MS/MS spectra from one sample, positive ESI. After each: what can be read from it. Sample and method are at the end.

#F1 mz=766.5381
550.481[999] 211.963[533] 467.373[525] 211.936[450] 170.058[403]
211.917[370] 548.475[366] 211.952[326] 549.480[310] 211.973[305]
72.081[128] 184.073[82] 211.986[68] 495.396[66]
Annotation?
Tentative composition C43H77NO8P+. Elutes at 627 s.

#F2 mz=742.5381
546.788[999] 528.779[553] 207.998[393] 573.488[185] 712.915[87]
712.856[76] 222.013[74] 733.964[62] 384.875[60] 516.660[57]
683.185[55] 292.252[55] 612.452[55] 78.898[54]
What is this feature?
Tentative composition C41H77NO8P+. Much of the strong signal is not assigned to this ion. Elutes at 636 s.

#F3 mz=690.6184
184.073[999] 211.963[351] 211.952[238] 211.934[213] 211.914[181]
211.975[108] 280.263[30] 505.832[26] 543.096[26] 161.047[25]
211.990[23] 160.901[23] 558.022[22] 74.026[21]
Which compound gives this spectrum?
Likely inorganic or metal-containing ion. Elutes at 641 s.

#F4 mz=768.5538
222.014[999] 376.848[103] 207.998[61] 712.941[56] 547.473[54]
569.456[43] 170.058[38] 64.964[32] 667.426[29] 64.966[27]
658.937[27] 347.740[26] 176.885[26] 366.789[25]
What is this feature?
Tentative composition C43H79NO8P+. Much of the strong signal is not assigned to this ion. Elutes at 645 s.

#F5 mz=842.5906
184.073[999](C5H15NO4P+) 211.918[467] 211.959[385] 211.935[350] 211.969[290]
211.948[260] 211.978[91] 629.438[39] 538.182[38] 644.348[37]
274.148[35] 172.840[35] 461.275[33] 63.039[33]
Identity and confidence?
Tentative composition C46H85NO10P+. A better scan would help confirm this. Elutes at 646 s.

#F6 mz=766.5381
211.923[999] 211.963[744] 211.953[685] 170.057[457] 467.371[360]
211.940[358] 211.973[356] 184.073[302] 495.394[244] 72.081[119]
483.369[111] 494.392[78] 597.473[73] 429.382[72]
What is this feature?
Ion C43H77NO8P+, likely [M+H]+ of C43H76NO8P; structure open. Much of the strong signal is not assigned to this ion. Elutes at 651 s.

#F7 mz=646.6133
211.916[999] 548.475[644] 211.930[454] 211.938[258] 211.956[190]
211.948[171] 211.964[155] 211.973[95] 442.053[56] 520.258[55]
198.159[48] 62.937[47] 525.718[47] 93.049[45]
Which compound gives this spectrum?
Likely inorganic or metal-containing ion. Elutes at 656 s.

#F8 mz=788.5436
184.073[999](C5H15NO4P+) 690.416[556] 575.500[369] 270.243[152](C16H32NO2+) 116.071[91](C5H10NO2+)
713.153[63] 574.492[32] 573.489[26] 117.074[25] 302.267[25]
288.252[23] 366.153[23] 385.840[22] 251.100[22]
Annotation?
Ion C42H79NO10P+, likely [M+H]+ of C42H78NO10P; structure open. Likely class: Glycerophospholipids. A better scan would help confirm this. Elutes at 664 s.
Candidates for C42H78NO10P [M+H]+, with the chance of each: 28% CCCCCC=CCC=CCCCCCCCC(=O)OC(COC(=O)CCCCCCCCCCCCCCC)COP(=O)(O)OCCNC(C)C(=O)O | 72% not listed

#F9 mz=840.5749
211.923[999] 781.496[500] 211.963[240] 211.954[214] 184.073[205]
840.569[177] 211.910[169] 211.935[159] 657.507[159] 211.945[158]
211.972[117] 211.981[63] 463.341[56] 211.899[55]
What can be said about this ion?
Tentative composition C46H83NO10P+. Much of the strong signal is not assigned to this ion. Elutes at 667 s.

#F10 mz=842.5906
184.073[999](C5H15NO4P+) 582.545[939](C36H72NO4+) 266.004[239] 712.104[78] 505.385[55]
303.925[43] 522.021[43] 514.368[41] 120.839[38] 596.439[38]
814.022[38] 774.249[37] 510.977[36] 84.893[34]
What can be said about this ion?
Tentative composition C46H85NO10P+. A better scan would help confirm this. Elutes at 673 s.

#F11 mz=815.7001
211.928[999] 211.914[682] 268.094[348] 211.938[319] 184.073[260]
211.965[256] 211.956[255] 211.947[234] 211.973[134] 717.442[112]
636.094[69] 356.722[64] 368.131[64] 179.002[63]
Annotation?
Ion formula C47H96N2O6P+; adduct and structure open. Much of the strong signal is not assigned to this ion. Elutes at 676 s.

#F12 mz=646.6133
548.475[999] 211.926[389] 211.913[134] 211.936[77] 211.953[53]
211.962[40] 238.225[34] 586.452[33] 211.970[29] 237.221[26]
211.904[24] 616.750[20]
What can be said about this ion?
Likely inorganic or metal-containing ion. Elutes at 680 s.

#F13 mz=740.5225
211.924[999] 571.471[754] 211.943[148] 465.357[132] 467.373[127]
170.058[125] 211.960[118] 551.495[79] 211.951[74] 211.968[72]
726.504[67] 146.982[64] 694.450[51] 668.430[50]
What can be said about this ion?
Ion formula C41H75NO8P+; adduct and structure open. Elutes at 684 s.

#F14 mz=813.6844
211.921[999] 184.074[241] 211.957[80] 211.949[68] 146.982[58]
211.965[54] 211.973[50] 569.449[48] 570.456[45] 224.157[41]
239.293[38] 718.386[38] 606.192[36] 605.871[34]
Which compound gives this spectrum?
Ion formula C47H94N2O6P+; adduct and structure open. Much of the strong signal is not assigned to this ion. Elutes at 685 s.

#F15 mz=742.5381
184.073[999](C5H15NO4P+) 185.077[122] 146.982[102] 211.925[90] 694.449[90]
731.542[77] 570.458[76] 693.446[71] 569.454[70](C30H66O7P+) 86.097[48](C5H12N+)
732.546[47] 730.539[44] 695.454[40] 571.461[38]
What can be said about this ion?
Tentative composition C41H77NO8P+. Elutes at 687 s.

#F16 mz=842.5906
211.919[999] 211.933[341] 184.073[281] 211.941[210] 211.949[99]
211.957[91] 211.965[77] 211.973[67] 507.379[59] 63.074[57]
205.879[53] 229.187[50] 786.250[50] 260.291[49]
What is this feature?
Tentative composition C46H85NO10P+. A better scan would help confirm this. Much of the strong signal is not assigned to this ion. Elutes at 693 s.

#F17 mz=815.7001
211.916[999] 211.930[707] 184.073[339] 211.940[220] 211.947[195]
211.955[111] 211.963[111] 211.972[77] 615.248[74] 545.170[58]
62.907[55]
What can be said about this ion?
Ion formula C47H96N2O6P+; adduct and structure open. Much of the strong signal is not assigned to this ion. Elutes at 700 s.

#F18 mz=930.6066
495.404[999](C30H55O5+) 511.399[397](C30H55O6+) 734.462[190](C37H69NO11P+) 737.422[145](C36H66O13P+) 712.413[55]
397.127[44](C15H26O10P+) 341.304[33] 267.269[30] 493.387[29] 155.921[27]
625.295[26] 484.943[24] 265.048[23] 91.121[23]
Identity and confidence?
Tentatively the lipid PI 40:5 (C49H85O13P, [M+NH4]+). Elutes at 703 s.

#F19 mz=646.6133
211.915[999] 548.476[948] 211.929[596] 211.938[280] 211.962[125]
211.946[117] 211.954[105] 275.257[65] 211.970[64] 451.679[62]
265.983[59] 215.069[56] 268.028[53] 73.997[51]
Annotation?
Likely inorganic or metal-containing ion. Elutes at 703 s.

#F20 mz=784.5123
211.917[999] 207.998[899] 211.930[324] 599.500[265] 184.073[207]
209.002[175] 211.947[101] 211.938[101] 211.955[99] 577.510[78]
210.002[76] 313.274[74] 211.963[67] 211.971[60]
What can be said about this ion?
Tentative composition C42H75NO10P+. Elutes at 706 s.

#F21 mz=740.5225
72.081[999](C4H10N+) 192.003[424] 73.085[196] 211.927[157] 211.913[80]
571.470[75] 192.040[62] 467.373[59](C28H51O5+) 549.488[39] 483.369[32]
459.248[31] 599.501[25] 211.938[23]
What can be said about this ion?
Tentative composition C41H75NO8P+. Elutes at 708 s.

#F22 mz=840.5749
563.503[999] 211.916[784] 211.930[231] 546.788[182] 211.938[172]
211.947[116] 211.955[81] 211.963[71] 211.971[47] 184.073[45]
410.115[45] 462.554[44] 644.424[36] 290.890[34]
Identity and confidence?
Tentative composition C46H83NO10P+. A better scan would help confirm this. Much of the strong signal is not assigned to this ion. Elutes at 715 s.

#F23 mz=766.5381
467.373[999](C28H51O5+) 590.381[365](C30H57NO8P+) 550.491[307] 192.003[276] 597.487[241]
438.370[68](C23H53NO4P+) 170.057[66](C4H13NO4P+) 549.489[66](C35H65O4+) 483.367[54] 266.151[51](C11H25NO4P+)
142.026[47](C2H9NO4P+) 311.257[46] 354.277[43](C17H41NO4P+) 352.151[42](C14H27NO7P+)
Annotation?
Ion C43H77NO8P+, likely [M+H]+ of C43H76NO8P; structure open. Likely class: Glycerophospholipids. Elutes at 717 s.
Candidates for C43H76NO8P [M+H]+, with the chance of each: 4% CCC=CCC=CCC=CCC=CCC=CCCCC(=O)OC(COC(=O)CCCCCCCCCCCCCCC)COP(=O)(O)OCCN(C)C | 3% CCCCCC=CCC=CCC=CCC=CCCCC(=O)OCC(COP(=O)(O)OCCN(C)C)OC(=O)CCCCCCCC=CCCCCCC | 3% CCC=CCC=CCC=CCC=CCCCCC(=O)OC(COC(=O)CCCCCCCC=CCCCCCCCC)COP(=O)(O)OCCN(C)C | 90% not listed

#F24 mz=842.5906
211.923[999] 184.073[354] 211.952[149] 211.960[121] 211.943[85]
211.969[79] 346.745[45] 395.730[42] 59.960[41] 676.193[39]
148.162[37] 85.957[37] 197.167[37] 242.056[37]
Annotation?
Tentative composition C46H85NO10P+. A better scan would help confirm this. Much of the strong signal is not assigned to this ion. Elutes at 717 s.

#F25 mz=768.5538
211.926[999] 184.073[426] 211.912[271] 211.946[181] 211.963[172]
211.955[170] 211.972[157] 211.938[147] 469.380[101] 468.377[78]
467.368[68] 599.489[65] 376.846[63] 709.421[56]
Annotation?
Tentative composition C43H79NO8P+. Much of the strong signal is not assigned to this ion. Elutes at 719 s.

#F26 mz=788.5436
575.503[999](C37H67O4+) 116.071[656](C5H10NO2+) 184.073[410](C5H15NO4P+) 712.458[195] 690.416[117]
72.081[93](C4H10N+) 489.356[76] 164.009[75] 279.024[73] 635.364[71]
346.138[69] 602.525[67] 503.913[65] 566.569[65]
What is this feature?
Tentative composition C42H79NO10P+. Likely class: Glycerophospholipids. Elutes at 720 s.

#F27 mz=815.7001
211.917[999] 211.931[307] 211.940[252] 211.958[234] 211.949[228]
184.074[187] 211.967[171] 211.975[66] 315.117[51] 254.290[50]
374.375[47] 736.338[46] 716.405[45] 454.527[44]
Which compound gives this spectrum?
Ion formula C47H96N2O6P+; adduct and structure open. Much of the strong signal is not assigned to this ion. Elutes at 724 s.

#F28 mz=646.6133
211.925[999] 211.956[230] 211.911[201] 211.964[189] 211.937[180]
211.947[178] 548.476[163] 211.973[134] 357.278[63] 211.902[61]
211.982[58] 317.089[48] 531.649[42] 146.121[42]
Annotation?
Likely inorganic or metal-containing ion. Elutes at 727 s.

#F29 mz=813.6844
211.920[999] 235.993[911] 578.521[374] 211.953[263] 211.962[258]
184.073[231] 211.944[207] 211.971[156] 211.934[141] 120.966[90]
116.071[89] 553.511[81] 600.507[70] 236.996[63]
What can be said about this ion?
Tentative composition C47H94N2O6P+. Much of the strong signal is not assigned to this ion. Elutes at 733 s.

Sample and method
Organism: Saccharomyces cerevisiae
Mass spectrometer: Q Exactive
Material: yeast lipid extract spiked with target lipid standards
Method: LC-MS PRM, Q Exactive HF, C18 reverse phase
Title: MetaboLights MTBLS1376 - GNPS LipidCreator workbench to probe the lipidomic landscape - Targeted lipidomics analysis of S. cerevisiae to determine true and false identification
MassIVE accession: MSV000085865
